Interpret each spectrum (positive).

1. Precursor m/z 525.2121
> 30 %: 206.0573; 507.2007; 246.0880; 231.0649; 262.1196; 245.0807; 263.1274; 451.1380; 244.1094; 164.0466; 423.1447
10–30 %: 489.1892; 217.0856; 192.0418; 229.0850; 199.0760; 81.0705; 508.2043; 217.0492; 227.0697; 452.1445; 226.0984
Fragments with one fitting formula: 81.0705 C6H9+. Formula: undetermined. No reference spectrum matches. Eluted at 384 s.

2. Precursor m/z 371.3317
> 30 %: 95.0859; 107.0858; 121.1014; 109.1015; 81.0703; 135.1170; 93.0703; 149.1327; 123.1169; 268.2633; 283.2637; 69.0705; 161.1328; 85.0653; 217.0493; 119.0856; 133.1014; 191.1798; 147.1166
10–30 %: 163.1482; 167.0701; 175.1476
Fragments with one fitting formula: 163.1482 C12H19+, 161.1328 C12H17+, 149.1327 C11H17+, 123.1169 C9H15+, 119.0856 C9H11+, 109.1015 C8H13+, 107.0858 C8H11+, 95.0859 C7H11+, 93.0703 C7H9+, 85.0653 C5H9O+, 81.0703 C6H9+, 69.0705 C5H9+. Formula: undetermined. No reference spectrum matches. Eluted at 390 s.

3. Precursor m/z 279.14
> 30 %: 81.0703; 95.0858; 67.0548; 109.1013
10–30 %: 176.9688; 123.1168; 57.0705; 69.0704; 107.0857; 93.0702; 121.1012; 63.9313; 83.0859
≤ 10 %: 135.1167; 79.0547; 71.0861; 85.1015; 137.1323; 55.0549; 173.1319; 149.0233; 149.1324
Fragments with one fitting formula: 149.1324 C11H17+, 137.1323 C10H17+, 123.1168 C9H15+, 109.1013 C8H13+, 107.0857 C8H11+, 95.0858 C7H11+, 93.0702 C7H9+, 85.1015 C6H13+, 83.0859 C6H11+, 81.0703 C6H9+, 79.0547 C6H7+, 71.0861 C5H11+, 69.0704 C5H9+, 67.0548 C5H7+, 57.0705 C4H9+, 55.0549 C4H7+. Formula: undetermined. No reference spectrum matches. Eluted at 399 s.

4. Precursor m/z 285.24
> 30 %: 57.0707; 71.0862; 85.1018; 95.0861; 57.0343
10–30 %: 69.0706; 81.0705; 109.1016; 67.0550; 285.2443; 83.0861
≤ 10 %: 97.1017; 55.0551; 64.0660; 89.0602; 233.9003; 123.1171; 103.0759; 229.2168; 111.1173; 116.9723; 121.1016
Fragments with one fitting formula: 85.1018 C6H13+, 83.0861 C6H11+, 81.0705 C6H9+, 71.0862 C5H11+, 69.0706 C5H9+, 67.0550 C5H7+, 57.0707 C4H9+, 57.0343 C3H5O+. Formula: undetermined. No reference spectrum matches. Eluted at 398 s.

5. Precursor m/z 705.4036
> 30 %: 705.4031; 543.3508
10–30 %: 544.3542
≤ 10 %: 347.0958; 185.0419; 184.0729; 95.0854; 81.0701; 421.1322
Formula: undetermined. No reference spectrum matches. Eluted at 404 s.

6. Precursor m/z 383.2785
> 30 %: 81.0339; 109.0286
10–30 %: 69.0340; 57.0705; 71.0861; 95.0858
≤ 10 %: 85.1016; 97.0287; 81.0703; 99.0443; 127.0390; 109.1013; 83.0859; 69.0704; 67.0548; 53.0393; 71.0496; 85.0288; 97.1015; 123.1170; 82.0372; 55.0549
Fragments with one fitting formula: 127.0390 C6H7O3+, 109.1013 C8H13+, 109.0286 C6H5O2+, 99.0443 C5H7O2+, 97.0287 C5H5O2+, 95.0858 C7H11+, 85.1016 C6H13+, 83.0859 C6H11+, 81.0703 C6H9+, 81.0339 C5H5O+, 71.0861 C5H11+, 69.0704 C5H9+, 69.0340 C4H5O+, 67.0548 C5H7+, 57.0705 C4H9+. Formula: undetermined. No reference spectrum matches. Eluted at 403 s.

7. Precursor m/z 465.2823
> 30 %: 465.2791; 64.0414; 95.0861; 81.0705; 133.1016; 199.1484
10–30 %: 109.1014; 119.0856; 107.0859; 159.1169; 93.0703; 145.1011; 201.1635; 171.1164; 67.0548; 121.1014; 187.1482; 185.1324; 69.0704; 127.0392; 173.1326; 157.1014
Fragments with one fitting formula: 173.1326 C13H17+, 159.1169 C12H15+, 157.1014 C12H13+, 145.1011 C11H13+, 127.0392 C6H7O3+, 119.0856 C9H11+, 109.1014 C8H13+, 107.0859 C8H11+, 95.0861 C7H11+, 93.0703 C7H9+, 81.0705 C6H9+, 69.0704 C5H9+, 67.0548 C5H7+. Formula: undetermined. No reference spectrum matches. Eluted at 385 s.

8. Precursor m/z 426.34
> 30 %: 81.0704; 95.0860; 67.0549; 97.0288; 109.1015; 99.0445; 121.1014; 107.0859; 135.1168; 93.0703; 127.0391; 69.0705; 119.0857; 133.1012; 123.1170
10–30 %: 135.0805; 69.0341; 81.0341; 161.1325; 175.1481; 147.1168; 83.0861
Fragments with one fitting formula: 161.1325 C12H17+, 135.0805 C9H11O+, 127.0391 C6H7O3+, 123.1170 C9H15+, 119.0857 C9H11+, 109.1015 C8H13+, 107.0859 C8H11+, 99.0445 C5H7O2+, 97.0288 C5H5O2+, 95.0860 C7H11+, 93.0703 C7H9+, 83.0861 C6H11+, 81.0704 C6H9+, 81.0341 C5H5O+, 69.0705 C5H9+, 69.0341 C4H5O+, 67.0549 C5H7+. Formula: undetermined. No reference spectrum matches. Eluted at 386 s.

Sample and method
Source: Euphorbiaceae
Mass spectrometer: Q-Exactive Plus
Preparation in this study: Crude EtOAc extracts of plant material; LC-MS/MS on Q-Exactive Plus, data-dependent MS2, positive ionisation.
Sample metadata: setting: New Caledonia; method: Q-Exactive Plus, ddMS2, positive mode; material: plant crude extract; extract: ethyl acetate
Study: New Caledonian Euphorbiaceae part2
